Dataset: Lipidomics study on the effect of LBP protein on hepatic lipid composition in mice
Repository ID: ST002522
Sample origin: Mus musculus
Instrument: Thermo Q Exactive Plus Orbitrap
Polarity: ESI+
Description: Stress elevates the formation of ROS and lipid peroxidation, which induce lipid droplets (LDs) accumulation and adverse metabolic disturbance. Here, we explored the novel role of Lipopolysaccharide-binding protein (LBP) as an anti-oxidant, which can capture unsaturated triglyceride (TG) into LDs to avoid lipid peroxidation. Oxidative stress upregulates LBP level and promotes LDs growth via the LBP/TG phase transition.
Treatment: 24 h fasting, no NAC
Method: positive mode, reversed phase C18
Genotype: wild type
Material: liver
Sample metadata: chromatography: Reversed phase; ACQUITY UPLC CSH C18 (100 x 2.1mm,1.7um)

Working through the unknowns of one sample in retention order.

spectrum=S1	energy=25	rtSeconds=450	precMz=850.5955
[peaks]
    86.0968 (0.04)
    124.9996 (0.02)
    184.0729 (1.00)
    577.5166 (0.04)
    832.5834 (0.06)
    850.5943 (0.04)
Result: Likely formula C48H84NO9P ([M+H]+, ion C48H85NO9P+). Estimated probability 0.89.

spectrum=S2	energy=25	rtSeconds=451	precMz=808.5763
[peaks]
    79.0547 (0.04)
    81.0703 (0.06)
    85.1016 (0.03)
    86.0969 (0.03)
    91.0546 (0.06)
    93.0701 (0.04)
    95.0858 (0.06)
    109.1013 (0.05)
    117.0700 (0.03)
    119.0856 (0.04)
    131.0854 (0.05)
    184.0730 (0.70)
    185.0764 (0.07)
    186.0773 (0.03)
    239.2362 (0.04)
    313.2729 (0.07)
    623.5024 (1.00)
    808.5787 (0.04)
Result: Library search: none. No formula scored well. Low-mass fragments fit 95.0858 C7H11+, 91.0546 C7H7+, 81.0703 C6H9+. The spectrum may be mixed.

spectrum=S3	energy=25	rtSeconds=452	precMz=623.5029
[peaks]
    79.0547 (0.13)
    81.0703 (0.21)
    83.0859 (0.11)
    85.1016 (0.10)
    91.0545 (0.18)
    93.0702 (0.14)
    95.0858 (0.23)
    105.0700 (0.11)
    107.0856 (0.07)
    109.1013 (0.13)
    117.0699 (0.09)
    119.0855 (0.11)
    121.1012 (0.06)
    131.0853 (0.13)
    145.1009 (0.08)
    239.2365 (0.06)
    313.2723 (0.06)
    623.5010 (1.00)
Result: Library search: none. Candidate ion formulas, none certain: C41H67O4+ (score 0.88, explains 96%). Low-mass fragments fit 95.0858 C7H11+, 91.0545 C7H7+, 81.0703 C6H9+. Possible markers: 91.0545 (benzyl or tropylium).

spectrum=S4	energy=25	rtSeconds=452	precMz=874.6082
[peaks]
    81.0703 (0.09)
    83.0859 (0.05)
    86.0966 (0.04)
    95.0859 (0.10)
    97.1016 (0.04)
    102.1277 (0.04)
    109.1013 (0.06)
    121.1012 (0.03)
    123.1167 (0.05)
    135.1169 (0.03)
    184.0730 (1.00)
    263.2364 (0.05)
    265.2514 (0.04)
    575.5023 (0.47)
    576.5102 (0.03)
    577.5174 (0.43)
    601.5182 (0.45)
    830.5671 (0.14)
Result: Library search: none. No formula scored well. Low-mass fragments fit 109.1013 C8H13+, 95.0859 C7H11+, 81.0703 C6H9+.

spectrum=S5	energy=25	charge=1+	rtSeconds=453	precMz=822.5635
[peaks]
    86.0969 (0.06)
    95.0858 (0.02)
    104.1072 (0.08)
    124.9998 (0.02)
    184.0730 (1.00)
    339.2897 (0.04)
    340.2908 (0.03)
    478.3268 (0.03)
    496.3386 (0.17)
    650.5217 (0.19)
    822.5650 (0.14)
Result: Probably PC 38:6;O, C46H80NO9P, as [M+H]+. Estimated probability 0.83.

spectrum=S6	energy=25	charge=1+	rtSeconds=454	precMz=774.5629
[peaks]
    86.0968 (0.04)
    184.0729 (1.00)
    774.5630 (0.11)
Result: Probably PC 34:2;O, C42H80NO9P, as [M+H]+. Estimated probability 0.86.

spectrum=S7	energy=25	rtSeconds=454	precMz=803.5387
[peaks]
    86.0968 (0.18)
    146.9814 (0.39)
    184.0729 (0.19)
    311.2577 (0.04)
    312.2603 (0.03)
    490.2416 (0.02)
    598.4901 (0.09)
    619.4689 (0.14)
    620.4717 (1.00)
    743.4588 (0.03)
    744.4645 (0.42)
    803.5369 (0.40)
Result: [M+Na]+ of PC 36:5, C44H78NO8P. What was isolated is the M+1 isotope of that ion. Estimated probability 0.92.

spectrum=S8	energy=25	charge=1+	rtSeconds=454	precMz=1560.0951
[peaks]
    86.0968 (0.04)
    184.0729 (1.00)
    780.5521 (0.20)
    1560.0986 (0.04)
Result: [2M+H]+ of PC 36:5, C44H78NO8P. Another ion of the same compound would help confirm this. Estimated probability 0.92.

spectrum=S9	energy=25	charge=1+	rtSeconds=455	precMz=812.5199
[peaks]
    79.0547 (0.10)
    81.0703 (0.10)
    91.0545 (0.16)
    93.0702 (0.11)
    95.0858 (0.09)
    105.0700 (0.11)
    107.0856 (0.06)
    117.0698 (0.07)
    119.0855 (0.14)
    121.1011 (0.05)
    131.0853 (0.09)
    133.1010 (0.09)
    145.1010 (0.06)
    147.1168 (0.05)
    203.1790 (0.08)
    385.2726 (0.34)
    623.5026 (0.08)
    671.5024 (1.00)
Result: Probably PC 34:2;O, C42H80NO9P, as [M+K]+. Another ion of the same compound would help confirm this. Estimated probability 0.78.

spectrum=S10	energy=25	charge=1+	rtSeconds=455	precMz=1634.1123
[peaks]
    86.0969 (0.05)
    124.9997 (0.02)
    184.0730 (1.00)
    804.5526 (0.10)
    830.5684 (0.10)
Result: Ion formula probably C92H160N2NaO16P2+. Another ion of the same compound would help confirm this. Estimated probability 0.50.

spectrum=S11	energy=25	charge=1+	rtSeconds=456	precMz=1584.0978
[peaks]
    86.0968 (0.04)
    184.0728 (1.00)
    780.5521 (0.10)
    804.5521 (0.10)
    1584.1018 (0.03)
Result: Ion formula probably C90H157N2O16P2+.

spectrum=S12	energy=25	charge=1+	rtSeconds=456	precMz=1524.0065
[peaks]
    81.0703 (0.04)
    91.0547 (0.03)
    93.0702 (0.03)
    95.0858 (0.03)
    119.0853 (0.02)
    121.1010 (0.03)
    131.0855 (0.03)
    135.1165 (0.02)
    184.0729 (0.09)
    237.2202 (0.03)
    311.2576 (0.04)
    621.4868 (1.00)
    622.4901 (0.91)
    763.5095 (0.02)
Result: Ion formula probably C86H145N2O16P2+. Another ion of the same compound would help confirm this. Some main peaks are unassigned, so the spectrum may be mixed.

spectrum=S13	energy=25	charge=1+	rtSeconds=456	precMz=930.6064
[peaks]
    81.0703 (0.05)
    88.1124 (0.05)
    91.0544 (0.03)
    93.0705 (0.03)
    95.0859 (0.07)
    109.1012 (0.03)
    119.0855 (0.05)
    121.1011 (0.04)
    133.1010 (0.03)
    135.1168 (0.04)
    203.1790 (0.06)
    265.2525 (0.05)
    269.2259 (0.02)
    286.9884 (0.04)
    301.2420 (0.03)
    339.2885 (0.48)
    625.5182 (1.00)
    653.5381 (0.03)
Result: Tentatively the lipid PI 40:5 (C49H85O13P, [M+NH4]+). Estimated probability 0.51.

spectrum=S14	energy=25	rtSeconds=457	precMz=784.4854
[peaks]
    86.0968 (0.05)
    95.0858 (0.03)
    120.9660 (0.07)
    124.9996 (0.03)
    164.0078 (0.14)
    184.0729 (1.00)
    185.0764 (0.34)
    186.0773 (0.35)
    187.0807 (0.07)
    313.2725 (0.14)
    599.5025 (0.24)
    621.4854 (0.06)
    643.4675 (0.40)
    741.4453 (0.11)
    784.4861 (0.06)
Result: Ion formula probably C43H72NNaO8P+. Likely class: Glycerophospholipids. Estimated probability 0.68. The spectrum may be mixed.

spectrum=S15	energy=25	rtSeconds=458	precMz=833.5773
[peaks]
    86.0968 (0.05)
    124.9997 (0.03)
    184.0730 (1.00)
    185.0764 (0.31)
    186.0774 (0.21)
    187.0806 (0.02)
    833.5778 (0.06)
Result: Ion formula probably C47H82N2O8P+.

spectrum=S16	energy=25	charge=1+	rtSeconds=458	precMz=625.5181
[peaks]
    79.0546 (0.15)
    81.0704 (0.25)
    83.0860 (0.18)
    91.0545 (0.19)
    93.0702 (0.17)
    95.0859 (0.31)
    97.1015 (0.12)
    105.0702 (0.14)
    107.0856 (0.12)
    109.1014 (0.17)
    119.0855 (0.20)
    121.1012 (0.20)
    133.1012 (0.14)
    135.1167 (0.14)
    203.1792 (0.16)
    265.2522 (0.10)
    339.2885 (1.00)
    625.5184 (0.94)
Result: Composition C41H69O4+; not identified further. Estimated probability 0.98.

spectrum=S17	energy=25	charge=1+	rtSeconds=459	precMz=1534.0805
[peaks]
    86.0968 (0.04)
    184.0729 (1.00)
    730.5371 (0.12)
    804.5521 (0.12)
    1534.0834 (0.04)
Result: [2M+Na]+ of C42H78NO8P; a weak lead is PE-NMe(16:0/20:3(8Z,11Z,14Z)), CCCCCC=CCC=CCC=CCCCCCCC(=O)OC(COC(=O)CCCCCCCCCCCCCCC)COP(=O)(O)OCCNC or something close to it. Another ion of the same compound would help confirm this. Estimated probability 0.52.

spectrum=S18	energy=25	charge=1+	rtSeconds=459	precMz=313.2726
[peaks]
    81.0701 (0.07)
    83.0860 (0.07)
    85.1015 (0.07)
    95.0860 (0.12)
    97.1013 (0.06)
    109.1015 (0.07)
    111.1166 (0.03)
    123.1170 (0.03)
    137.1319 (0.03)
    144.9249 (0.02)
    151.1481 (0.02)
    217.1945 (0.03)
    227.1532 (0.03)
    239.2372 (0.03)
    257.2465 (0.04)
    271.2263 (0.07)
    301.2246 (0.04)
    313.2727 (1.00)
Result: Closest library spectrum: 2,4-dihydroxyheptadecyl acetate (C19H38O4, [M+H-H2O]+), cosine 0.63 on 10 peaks; too weak to name it. No formula scored well. Precursor loses C3H6 to 271.2263. Low-mass fragments fit 109.1015 C8H13+, 95.0860 C7H11+, 81.0701 C6H9+.

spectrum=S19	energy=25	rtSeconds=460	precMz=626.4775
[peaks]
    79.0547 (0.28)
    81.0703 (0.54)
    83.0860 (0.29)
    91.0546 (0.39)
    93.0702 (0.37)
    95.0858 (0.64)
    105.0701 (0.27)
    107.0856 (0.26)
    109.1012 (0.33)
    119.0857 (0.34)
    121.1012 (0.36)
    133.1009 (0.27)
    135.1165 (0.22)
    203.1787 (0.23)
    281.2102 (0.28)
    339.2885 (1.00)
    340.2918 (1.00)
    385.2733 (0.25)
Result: Ion formula probably C39H64NO5+. Another ion of the same compound would help confirm this. Estimated probability 0.53. The spectrum may be mixed.

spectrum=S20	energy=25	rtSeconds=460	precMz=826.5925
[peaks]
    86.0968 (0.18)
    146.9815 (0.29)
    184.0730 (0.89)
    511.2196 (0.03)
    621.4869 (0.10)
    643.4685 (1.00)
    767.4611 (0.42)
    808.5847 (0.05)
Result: Probably PC 38:4;O, C46H84NO9P, as [M+H]+. Estimated probability 0.77. The spectrum may be mixed.

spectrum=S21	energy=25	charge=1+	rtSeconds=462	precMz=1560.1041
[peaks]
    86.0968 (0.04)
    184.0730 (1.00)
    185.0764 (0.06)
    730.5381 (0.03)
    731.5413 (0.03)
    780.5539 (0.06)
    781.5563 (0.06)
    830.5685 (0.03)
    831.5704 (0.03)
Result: Probably PC 36:5, C44H78NO8P, as [2M+H]+. Another ion of the same compound would help confirm this. Estimated probability 0.70.

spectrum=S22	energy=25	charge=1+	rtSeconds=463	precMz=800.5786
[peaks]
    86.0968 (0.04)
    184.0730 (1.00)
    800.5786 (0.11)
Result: Tentatively the lipid PC 36:3;O (C44H82NO9P, [M+H]+). Estimated probability 0.64.

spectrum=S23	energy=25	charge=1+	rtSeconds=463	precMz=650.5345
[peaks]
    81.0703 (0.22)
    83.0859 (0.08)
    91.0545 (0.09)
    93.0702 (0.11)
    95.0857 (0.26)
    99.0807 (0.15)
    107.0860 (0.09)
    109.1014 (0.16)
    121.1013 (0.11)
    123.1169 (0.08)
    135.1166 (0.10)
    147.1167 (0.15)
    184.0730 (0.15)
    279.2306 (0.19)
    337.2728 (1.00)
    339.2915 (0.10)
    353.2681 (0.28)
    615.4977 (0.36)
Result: Composition C39H72NO6+; not identified further. Likely class: Glycerolipids. Estimated probability 1.00.

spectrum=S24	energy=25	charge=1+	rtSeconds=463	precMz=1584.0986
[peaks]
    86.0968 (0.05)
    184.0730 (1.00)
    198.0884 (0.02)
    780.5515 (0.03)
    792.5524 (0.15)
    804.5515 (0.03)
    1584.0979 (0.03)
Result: Ion formula probably C90H157N2O16P2+.

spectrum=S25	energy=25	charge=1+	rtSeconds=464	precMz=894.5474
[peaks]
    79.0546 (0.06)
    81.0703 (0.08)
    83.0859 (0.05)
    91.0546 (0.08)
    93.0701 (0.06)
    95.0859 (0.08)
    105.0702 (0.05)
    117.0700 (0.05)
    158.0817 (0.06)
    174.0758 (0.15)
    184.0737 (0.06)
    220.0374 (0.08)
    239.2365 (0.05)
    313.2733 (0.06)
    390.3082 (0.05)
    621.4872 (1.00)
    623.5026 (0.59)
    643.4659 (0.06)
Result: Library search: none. No formula scored well. Low-mass fragments fit 95.0859 C7H11+, 91.0546 C7H7+, 81.0703 C6H9+.
